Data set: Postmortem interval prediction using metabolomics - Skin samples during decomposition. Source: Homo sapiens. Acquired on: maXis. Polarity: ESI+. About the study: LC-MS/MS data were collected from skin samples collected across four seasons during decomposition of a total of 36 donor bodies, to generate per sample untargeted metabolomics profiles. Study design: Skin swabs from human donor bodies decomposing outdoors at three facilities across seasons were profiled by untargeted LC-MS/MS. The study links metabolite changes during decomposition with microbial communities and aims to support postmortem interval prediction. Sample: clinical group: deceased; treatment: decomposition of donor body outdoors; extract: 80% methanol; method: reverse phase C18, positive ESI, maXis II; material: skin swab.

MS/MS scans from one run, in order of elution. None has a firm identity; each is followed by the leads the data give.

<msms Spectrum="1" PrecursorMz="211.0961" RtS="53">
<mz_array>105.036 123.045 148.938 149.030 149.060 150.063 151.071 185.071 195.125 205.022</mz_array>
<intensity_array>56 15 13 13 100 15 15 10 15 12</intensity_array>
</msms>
Ion formula C11H15O4+; adduct and structure open. A better scan would help confirm this.

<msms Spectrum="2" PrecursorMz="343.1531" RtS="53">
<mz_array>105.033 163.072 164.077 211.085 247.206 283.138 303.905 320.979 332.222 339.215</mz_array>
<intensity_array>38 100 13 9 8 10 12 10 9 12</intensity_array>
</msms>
Ion formula C20H23O5+; adduct and structure open. A better scan would help confirm this. Much of the strong signal is not assigned to this ion.

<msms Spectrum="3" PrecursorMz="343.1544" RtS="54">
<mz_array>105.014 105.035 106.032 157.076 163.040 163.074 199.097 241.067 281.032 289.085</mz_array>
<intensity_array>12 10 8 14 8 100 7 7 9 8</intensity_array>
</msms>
Best ion formula, uncertain: C20H23O5+. Much of the strong signal is not assigned to this ion.

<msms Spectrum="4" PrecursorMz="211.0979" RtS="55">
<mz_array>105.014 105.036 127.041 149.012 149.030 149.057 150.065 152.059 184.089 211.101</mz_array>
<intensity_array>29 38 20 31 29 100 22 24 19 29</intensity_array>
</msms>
Ion formula C11H15O4+; adduct and structure open. A better scan would help confirm this. Much of the strong signal is not assigned to this ion.

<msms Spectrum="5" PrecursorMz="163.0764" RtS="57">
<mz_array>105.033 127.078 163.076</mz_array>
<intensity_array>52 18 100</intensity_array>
<ion>"C7H5O+" "" "C10H11O2+ precursor"</ion>
</msms>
Ion formula C10H11O2+; adduct and structure open. A better scan would help confirm this. (p = 0.96).
Chance of each structure: Benzoylacetone, CC(=O)CC(=O)c1ccccc1 as [M+H]+ (0.35) | Allyl benzoate, C=CCOC(=O)c1ccccc1 as [M+H]+ (0.18) | 3-hydroxypropyl benzoate, O=C(OCCCO)c1ccccc1 as [M+H-H2O]+ (0.05) | none of these (0.42)

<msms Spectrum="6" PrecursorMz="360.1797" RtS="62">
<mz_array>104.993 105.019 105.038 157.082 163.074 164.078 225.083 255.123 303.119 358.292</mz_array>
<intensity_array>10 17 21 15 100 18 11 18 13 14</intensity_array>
<ion>"" "C3H5O4+" "" "" "C10H11O2+" "" "" "C13H19O5+" "" ""</ion>
</msms>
Likely Di(propylene glycol) dibenzoate, CC(COCC(C)OC(=O)c1ccccc1)OC(=O)c1ccccc1 or a close isomer (C20H22O5, [M+NH4]+). Class: Benzene and substituted derivatives. A better scan would help confirm this. (p = 0.79).
Chance of each structure for C20H22O5 [M+NH4]+: Di(propylene glycol) dibenzoate, CC(COCC(C)OC(=O)c1ccccc1)OC(=O)c1ccccc1 (0.46) | 2-(2-benzoyloxypropoxy)propyl benzoate, CC(COC(=O)c1ccccc1)OCC(C)OC(=O)c1ccccc1 (0.19) | 2-(1-benzoyloxypropan-2-yloxy)propyl benzoate, CC(COC(=O)c1ccccc1)OC(C)COC(=O)c1ccccc1 (0.09) | 3-(3-benzoyloxypropoxy)propyl benzoate, O=C(OCCCOCCCOC(=O)c1ccccc1)c1ccccc1 (0.08) | none of these (0.18)

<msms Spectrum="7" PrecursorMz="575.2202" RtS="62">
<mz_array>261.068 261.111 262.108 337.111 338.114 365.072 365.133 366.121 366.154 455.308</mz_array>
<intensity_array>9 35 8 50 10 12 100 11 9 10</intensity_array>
<ion>"" "" "" "C20H17O5+" "" "" "C20H22NaO5+" "" "" ""</ion>
</msms>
C31H36NaO9+; most likely C31H36O9 as [M+Na]+. No structure assigned. (p = 0.75)

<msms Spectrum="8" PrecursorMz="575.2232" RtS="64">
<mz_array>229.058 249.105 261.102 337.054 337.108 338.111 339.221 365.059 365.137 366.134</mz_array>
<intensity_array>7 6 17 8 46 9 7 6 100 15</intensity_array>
<ion>"C6H13O9+" "" "" "" "" "" "" "" "" ""</ion>
</msms>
C31H36NaO9+; most likely C31H36O9 as [M+Na]+. No structure assigned. A better scan would help confirm this. (p = 0.74)

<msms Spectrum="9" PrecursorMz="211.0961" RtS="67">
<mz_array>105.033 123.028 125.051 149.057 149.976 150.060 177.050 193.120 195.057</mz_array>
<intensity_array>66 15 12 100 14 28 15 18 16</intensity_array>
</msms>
Ion formula C11H15O4+; adduct and structure open. A better scan would help confirm this.

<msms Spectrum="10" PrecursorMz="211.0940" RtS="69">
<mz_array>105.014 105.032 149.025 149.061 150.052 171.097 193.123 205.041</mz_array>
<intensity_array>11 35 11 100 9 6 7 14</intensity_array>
<ion>"" "C7H5O+" "C8H5O3+" "C9H9O2+" "" "" "" ""</ion>
</msms>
[M+H]+ of C11H14O4; best candidate, uncertain: 2-(2-Hydroxyethoxy)ethyl benzoate, O=C(OCCOCCO)c1ccccc1. (p = 0.62).
Chance of each structure for C11H14O4 [M+H]+: 2-(2-Hydroxyethoxy)ethyl benzoate, O=C(OCCOCCO)c1ccccc1 (0.62) | none of these (0.38)

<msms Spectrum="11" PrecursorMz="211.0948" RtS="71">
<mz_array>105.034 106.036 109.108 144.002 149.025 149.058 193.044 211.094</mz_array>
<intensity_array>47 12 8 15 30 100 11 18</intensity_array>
<ion>"C7H5O+ benzoyl" "" "" "" "" "C9H9O2+ (piece *CCOC(=O)c1ccccc1)" "" ""</ion>
</msms>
[M+H]+ of C11H14O4, probably 2-(2-Hydroxyethoxy)ethyl benzoate, O=C(OCCOCCO)c1ccccc1. Class: Benzene and substituted derivatives. A better scan would help confirm this. (p = 0.76).
Chance of each structure for C11H14O4 [M+H]+: 2-(2-Hydroxyethoxy)ethyl benzoate, O=C(OCCOCCO)c1ccccc1 (0.76) | none of these (0.24)

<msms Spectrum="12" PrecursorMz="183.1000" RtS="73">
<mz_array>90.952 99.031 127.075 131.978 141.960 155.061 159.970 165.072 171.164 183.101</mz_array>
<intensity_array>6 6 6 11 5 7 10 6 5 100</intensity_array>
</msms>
Best ion formula, uncertain: C10H15O3+. A better scan would help confirm this.

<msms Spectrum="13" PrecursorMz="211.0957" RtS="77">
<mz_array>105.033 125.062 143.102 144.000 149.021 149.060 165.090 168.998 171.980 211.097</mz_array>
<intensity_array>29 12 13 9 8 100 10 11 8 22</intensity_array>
<ion>"C7H5O+" "" "" "" "" "C9H9O2+" "C10H13O2+" "" "" "C11H15O4+ precursor"</ion>
</msms>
C11H15O4+; most likely C11H14O4 as [M+H]+. No structure assigned. A better scan would help confirm this. (p = 0.71).
Chance of each structure for C11H14O4 [M+H]+: 2-(2-Hydroxyethoxy)ethyl benzoate, O=C(OCCOCCO)c1ccccc1 (0.12) | none of these (0.88)

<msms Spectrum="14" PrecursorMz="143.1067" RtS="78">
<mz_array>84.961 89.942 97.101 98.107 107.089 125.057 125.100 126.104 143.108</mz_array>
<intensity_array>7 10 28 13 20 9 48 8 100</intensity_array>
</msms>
Ion formula C8H15O2+; adduct and structure open. A better scan would help confirm this.

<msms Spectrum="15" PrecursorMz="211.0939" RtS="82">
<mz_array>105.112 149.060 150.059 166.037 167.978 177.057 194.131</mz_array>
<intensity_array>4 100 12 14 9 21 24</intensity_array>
<ion>"" "C9H9O2+ (piece *CCOC(=O)c1ccccc1)" "" "" "" "C10H9O3+" ""</ion>
</msms>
[M+H]+ of C11H14O4, probably 2-(2-Hydroxyethoxy)ethyl benzoate, O=C(OCCOCCO)c1ccccc1. Class: Benzene and substituted derivatives. A better scan would help confirm this. (p = 0.73).
Chance of each structure for C11H14O4 [M+H]+: 2-(2-Hydroxyethoxy)ethyl benzoate, O=C(OCCOCCO)c1ccccc1 (0.73) | none of these (0.27)

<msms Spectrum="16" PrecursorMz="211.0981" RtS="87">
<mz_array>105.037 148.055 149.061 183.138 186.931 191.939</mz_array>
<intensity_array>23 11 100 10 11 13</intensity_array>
<ion>"" "" "C9H9O2+ (piece *CCOC(=O)c1ccccc1)" "" "" ""</ion>
</msms>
[M+H]+ of C11H14O4, probably 2-(2-Hydroxyethoxy)ethyl benzoate, O=C(OCCOCCO)c1ccccc1. Class: Benzene and substituted derivatives. A better scan would help confirm this. (p = 0.76).
Chance of each structure for C11H14O4 [M+H]+: 2-(2-Hydroxyethoxy)ethyl benzoate, O=C(OCCOCCO)c1ccccc1 (0.76) | none of these (0.24)

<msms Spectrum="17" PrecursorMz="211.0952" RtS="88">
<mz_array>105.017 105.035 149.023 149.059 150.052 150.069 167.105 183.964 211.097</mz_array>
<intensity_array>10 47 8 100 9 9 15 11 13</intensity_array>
<ion>"C3H5O4+" "C7H5O+ benzoyl" "C8H5O3+" "C9H9O2+ (piece *CCOC(=O)c1ccccc1)" "" "" "C10H15O2+" "" "C11H15O4+ precursor"</ion>
</msms>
[M+H]+ of C11H14O4, probably 2-(2-Hydroxyethoxy)ethyl benzoate, O=C(OCCOCCO)c1ccccc1. Class: Benzene and substituted derivatives. A better scan would help confirm this. (p = 0.75).
Chance of each structure for C11H14O4 [M+H]+: 2-(2-Hydroxyethoxy)ethyl benzoate, O=C(OCCOCCO)c1ccccc1 (0.75) | none of these (0.25)

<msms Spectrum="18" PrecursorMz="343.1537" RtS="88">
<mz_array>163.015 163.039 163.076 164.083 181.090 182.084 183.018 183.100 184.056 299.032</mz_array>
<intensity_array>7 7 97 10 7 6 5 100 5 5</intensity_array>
<ion>"" "C9H7O3+" "C10H11O2+" "" "" "" "" "" "" ""</ion>
</msms>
Best ion formula, uncertain: C20H23O5+. (p = 0.68)

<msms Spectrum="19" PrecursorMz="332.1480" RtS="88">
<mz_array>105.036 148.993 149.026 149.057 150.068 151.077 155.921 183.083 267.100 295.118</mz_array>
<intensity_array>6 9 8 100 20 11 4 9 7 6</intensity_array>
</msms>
Ion formula C18H22NO5+; adduct and structure open. A better scan would help confirm this. Much of the strong signal is not assigned to this ion.

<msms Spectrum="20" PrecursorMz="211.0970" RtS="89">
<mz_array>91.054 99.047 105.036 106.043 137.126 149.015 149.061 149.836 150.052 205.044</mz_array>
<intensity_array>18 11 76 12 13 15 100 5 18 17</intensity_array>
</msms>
Best ion formula, uncertain: C11H15O4+. A better scan would help confirm this.

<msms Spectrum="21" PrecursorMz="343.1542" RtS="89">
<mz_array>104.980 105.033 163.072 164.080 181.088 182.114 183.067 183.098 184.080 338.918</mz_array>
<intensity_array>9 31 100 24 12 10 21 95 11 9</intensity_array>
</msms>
Best ion formula, uncertain: C20H23O5+. A better scan would help confirm this. Much of the strong signal is not assigned to this ion.

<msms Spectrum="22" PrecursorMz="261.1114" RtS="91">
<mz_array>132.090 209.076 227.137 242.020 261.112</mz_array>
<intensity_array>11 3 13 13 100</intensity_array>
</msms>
Ion formula C15H17O4+; adduct and structure open. A better scan would help confirm this.

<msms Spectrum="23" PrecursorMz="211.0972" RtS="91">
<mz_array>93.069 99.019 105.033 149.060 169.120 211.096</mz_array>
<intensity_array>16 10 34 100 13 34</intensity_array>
<ion>"C7H9+" "" "C7H5O+" "C9H9O2+" "" "C11H15O4+ precursor"</ion>
</msms>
C11H15O4+; most likely C11H14O4 as [M+H]+. No structure assigned. (p = 0.85).
Chance of each structure for C11H14O4 [M+H]+: 2-(2-Hydroxyethoxy)ethyl benzoate, O=C(OCCOCCO)c1ccccc1 (0.14) | 2-(methoxymethoxy)ethyl benzoate, COCOCCOC(=O)c1ccccc1 (0.05) | none of these (0.81)

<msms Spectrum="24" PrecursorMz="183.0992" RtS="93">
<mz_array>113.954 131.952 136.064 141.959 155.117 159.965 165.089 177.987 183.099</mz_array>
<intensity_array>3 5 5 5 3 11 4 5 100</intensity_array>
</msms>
Likely inorganic or metal-containing ion. A better scan would help confirm this. (p = 0.78)

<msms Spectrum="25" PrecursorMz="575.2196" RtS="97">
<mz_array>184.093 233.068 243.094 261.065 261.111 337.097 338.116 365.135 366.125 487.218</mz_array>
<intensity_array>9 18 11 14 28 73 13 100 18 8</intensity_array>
<ion>"" "C9H13O7+" "" "" "" "" "" "" "" ""</ion>
</msms>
C31H36NaO9+; most likely C31H36O9 as [M+Na]+. No structure assigned. A better scan would help confirm this. (p = 0.71)

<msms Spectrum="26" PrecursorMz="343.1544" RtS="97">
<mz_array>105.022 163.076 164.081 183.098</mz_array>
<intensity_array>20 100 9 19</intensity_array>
<ion>"" "C10H11O2+ (piece *CC(C)OC(=O)c1ccccc1)" "" ""</ion>
</msms>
[M+H]+ of C20H22O5, probably Di(propylene glycol) dibenzoate, CC(COCC(C)OC(=O)c1ccccc1)OC(=O)c1ccccc1. (p = 0.83).
Chance of each structure for C20H22O5 [M+H]+: Di(propylene glycol) dibenzoate, CC(COCC(C)OC(=O)c1ccccc1)OC(=O)c1ccccc1 (0.83) | none of these (0.17)

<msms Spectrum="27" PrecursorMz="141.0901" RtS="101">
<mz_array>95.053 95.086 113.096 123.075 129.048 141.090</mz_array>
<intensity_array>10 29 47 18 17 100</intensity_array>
<ion>"" "C7H11+" "C7H13O+" "" "" "C8H13O2+ precursor"</ion>
</msms>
C8H13O2+; most likely C8H12O2 as [M+H]+. No structure assigned. (p = 0.89).
Chance of each structure for C8H12O2 [M+H]+: 3-ethyl-2-hydroxy-4-methylcyclopent-2-en-1-one, CCC1=C(O)C(=O)CC1C (0.27) | 3,4,5-trimethylcyclopentane-1,2-dione, CC1C(=O)C(=O)C(C)C1C (0.06) | 2-ethyl-4-oxocyclopentane-1-carbaldehyde, CCC1CC(=O)CC1C=O (0.05) | none of these (0.62)

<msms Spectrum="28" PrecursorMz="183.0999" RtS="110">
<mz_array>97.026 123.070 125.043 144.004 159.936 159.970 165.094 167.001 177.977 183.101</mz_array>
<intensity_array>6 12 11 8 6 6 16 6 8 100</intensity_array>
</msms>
Ion formula C10H15O3+; adduct and structure open. A better scan would help confirm this.

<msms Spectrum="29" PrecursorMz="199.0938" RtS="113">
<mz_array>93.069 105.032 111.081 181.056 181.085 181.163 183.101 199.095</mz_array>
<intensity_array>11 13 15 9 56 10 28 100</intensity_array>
<ion>"C7H9+" "C7H5O+" "C7H11O+" "" "C10H13O3+" "" "" "C10H15O4+ precursor"</ion>
</msms>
Best ion formula, uncertain: C10H15O4+. A better scan would help confirm this. (p = 0.59).
Chance of each structure for C10H14O4 [M+H]+: 3,4,5-Trimethoxybenzyl alcohol, COc1cc(CO)cc(OC)c1OC (0.11) | CC1C(=O)CCC2(C)C(=O)OCC12O (0.04) | none of these (0.85)

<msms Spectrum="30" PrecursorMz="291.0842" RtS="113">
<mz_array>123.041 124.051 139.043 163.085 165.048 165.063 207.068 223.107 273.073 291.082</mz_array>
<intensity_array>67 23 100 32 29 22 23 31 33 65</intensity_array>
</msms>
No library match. No formula scored well. Precursor loses H2O to 273.073.

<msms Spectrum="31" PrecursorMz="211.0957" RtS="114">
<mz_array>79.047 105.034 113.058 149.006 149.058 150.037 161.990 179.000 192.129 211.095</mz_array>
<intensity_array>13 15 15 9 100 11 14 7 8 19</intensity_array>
<ion>"" "C7H5O+" "" "" "C9H9O2+" "" "" "" "" "C11H15O4+ precursor"</ion>
</msms>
[M+H]+ of C11H14O4; best candidate, uncertain: 2-(2-Hydroxyethoxy)ethyl benzoate, O=C(OCCOCCO)c1ccccc1. (p = 0.63).
Chance of each structure for C11H14O4 [M+H]+: 2-(2-Hydroxyethoxy)ethyl benzoate, O=C(OCCOCCO)c1ccccc1 (0.63) | none of these (0.37)

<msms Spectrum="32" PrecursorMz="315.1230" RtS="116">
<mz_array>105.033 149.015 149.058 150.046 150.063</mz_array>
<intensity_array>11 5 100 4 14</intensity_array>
<ion>"C7H5O+ benzoyl" "" "C9H9O2+ (piece *CCOC(=O)c1ccccc1)" "" ""</ion>
</msms>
[M+H]+ of C18H18O5, probably Diethylene glycol dibenzoate, O=C(OCCOCCOC(=O)c1ccccc1)c1ccccc1. A better scan would help confirm this. (p = 0.87).
Chance of each structure for C18H18O5 [M+H]+: Diethylene glycol dibenzoate, O=C(OCCOCCOC(=O)c1ccccc1)c1ccccc1 (0.87) | none of these (0.13)

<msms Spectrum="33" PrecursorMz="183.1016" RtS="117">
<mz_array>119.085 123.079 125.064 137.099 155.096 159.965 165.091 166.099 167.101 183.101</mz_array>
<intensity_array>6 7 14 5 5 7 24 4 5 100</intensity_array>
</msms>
C10H15O3+; most likely C10H14O3 as [M+H]+. No structure assigned.

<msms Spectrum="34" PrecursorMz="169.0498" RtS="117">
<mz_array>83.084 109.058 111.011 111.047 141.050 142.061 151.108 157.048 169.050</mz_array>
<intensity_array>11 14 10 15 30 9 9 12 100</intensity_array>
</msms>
Ion formula C8H9O4+; adduct and structure open. A better scan would help confirm this.
